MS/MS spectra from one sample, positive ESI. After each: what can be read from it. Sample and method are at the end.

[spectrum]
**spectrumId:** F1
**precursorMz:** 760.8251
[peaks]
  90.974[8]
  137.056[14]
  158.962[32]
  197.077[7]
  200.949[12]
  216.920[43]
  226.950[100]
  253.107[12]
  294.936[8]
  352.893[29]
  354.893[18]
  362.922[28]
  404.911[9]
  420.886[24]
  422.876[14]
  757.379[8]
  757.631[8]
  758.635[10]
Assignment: Probably not a sample metabolite as such: salt cluster ion, C10H10O20ClNa12+. Retention 771 s.

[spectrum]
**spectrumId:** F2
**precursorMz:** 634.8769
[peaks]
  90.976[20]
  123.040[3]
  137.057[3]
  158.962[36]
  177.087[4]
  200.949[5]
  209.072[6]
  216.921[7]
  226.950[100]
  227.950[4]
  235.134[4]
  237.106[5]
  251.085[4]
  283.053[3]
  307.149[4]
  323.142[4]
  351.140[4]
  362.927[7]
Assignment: Reads as inorganic or metal-containing ion. Retention 774 s.

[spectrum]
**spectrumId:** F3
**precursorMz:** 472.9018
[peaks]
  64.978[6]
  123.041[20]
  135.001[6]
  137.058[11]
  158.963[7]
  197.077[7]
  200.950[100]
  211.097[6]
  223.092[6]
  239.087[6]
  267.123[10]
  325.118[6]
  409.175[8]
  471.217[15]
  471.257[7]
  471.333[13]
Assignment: Reads as inorganic or metal-containing ion. A better scan would help confirm this. Retention 777 s.

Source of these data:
Organism or sample type: Homo sapiens
Mass spectrometer: maXis
Preparation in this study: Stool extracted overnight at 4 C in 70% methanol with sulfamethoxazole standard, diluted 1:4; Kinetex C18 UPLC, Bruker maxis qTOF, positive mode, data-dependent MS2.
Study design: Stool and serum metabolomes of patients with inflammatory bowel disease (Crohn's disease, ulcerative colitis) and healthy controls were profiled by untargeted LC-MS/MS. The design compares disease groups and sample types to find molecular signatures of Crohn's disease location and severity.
Clinical group: ulcerative colitis
Material: feces
Title: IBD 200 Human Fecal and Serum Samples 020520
Keywords: human, fecal, IBD
